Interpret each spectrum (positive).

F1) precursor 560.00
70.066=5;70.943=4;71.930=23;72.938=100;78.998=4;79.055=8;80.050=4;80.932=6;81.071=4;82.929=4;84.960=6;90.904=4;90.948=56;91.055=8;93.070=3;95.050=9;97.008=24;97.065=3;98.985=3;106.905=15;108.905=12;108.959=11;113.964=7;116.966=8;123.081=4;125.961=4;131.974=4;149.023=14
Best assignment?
Likely inorganic or metal-containing ion. RT 730 s.

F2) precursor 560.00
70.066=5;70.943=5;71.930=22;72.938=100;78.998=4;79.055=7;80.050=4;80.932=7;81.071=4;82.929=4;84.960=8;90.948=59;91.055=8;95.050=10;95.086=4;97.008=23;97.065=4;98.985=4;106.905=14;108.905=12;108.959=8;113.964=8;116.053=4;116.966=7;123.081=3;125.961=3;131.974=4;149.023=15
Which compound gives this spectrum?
Likely inorganic or metal-containing ion. RT 731 s.

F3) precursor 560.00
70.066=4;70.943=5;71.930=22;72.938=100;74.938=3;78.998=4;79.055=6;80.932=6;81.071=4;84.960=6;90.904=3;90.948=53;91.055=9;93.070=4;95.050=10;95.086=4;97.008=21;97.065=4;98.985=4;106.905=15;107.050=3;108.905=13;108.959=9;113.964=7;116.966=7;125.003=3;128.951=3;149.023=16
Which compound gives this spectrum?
Likely inorganic or metal-containing ion. RT 733 s.

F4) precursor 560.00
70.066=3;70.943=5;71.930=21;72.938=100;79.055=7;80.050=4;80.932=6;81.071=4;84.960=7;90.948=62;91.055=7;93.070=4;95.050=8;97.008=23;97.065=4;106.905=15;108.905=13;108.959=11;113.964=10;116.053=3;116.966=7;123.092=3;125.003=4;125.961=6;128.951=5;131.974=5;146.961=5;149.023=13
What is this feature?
Likely inorganic or metal-containing ion. RT 735 s.

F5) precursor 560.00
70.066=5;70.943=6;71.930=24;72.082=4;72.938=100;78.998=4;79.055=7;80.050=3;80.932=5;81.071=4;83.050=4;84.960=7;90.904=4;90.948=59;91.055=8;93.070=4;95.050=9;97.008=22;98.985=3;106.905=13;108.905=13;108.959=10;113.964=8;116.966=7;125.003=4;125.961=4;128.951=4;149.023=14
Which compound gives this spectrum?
Likely inorganic or metal-containing ion. RT 736 s.

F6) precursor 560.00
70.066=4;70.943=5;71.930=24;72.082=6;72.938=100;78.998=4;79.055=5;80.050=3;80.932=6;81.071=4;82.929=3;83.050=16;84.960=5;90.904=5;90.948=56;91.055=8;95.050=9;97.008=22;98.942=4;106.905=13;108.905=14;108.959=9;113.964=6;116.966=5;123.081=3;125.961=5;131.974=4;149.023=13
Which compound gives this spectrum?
Likely inorganic or metal-containing ion. RT 737 s.

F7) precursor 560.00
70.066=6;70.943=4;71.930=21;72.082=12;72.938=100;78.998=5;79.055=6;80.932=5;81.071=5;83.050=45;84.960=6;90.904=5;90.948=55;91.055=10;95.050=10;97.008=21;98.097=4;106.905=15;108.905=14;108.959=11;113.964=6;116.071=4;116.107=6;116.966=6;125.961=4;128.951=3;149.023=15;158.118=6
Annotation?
Likely inorganic or metal-containing ion. RT 738 s.

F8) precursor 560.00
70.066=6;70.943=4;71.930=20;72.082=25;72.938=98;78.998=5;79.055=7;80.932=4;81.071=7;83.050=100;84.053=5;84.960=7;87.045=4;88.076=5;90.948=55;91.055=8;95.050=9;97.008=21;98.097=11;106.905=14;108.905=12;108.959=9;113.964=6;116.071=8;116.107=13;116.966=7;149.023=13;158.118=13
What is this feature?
Likely inorganic or metal-containing ion. This scan alone may not settle the call. RT 740 s.

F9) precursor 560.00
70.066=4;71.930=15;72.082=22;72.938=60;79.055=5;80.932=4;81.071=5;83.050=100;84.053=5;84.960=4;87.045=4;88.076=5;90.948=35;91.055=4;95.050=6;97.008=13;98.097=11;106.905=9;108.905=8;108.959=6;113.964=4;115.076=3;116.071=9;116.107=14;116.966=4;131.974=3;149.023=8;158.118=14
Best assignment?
Likely inorganic or metal-containing ion. This scan alone may not settle the call. RT 741 s.

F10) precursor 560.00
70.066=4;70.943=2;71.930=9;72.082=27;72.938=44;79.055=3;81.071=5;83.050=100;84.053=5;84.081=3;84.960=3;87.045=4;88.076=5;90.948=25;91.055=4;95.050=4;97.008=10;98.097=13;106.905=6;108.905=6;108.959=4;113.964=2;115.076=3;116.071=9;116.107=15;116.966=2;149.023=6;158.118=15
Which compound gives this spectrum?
Likely inorganic or metal-containing ion. This scan alone may not settle the call. RT 742 s.

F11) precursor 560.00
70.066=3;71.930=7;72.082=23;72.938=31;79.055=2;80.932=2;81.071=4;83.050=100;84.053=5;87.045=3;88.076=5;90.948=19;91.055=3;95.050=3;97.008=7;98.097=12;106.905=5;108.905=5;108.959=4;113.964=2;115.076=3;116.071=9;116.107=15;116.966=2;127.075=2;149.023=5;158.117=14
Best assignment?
Likely inorganic or metal-containing ion. This scan alone may not settle the call. RT 743 s.

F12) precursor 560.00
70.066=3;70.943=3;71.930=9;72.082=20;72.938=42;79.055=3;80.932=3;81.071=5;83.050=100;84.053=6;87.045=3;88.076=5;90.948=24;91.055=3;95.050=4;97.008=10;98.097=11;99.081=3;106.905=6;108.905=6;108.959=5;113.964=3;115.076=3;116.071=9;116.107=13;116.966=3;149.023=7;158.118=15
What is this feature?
Likely inorganic or metal-containing ion. This scan alone may not settle the call. RT 745 s.

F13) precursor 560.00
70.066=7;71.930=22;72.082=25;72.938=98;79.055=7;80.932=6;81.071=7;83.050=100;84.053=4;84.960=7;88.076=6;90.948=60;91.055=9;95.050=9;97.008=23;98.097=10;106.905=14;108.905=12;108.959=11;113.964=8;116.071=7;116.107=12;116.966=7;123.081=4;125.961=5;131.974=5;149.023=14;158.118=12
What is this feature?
Likely inorganic or metal-containing ion. This scan alone may not settle the call. RT 746 s.

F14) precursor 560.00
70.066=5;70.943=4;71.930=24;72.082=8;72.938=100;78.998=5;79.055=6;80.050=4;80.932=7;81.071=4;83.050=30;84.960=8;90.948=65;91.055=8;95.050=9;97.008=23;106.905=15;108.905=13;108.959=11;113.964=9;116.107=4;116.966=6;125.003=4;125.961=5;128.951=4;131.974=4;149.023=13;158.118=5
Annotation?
Likely inorganic or metal-containing ion. RT 747 s.

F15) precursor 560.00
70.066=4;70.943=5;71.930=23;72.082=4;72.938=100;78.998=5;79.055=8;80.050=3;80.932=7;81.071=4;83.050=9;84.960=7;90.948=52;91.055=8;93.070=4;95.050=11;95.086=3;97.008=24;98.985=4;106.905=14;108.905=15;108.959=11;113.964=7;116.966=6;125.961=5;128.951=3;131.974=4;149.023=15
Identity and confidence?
Likely inorganic or metal-containing ion. RT 748 s.

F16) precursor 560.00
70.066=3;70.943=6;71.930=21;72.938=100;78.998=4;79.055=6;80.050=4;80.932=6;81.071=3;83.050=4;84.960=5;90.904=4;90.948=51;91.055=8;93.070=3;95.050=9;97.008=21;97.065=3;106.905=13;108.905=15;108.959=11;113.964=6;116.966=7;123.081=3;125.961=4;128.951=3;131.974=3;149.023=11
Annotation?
Likely inorganic or metal-containing ion. RT 749 s.

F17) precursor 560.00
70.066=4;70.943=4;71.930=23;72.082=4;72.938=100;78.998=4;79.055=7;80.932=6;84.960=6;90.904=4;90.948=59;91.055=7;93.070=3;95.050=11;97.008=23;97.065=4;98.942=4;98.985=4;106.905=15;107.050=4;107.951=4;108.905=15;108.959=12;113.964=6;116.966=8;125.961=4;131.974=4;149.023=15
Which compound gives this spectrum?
Likely inorganic or metal-containing ion. RT 751 s.

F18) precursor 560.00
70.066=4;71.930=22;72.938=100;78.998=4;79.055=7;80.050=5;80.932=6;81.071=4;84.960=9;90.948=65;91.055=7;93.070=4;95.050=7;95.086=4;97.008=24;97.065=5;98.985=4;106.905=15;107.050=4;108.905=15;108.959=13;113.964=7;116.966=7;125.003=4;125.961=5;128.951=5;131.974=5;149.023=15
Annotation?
Likely inorganic or metal-containing ion. RT 752 s.

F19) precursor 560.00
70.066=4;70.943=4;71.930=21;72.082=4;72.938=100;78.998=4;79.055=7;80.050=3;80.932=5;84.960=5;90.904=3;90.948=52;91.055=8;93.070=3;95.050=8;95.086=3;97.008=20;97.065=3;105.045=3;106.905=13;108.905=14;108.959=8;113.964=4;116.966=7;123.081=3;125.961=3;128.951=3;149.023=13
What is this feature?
Likely inorganic or metal-containing ion. RT 753 s.

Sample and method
Acquired on: Q Exactive
Run type: standard
Dataset: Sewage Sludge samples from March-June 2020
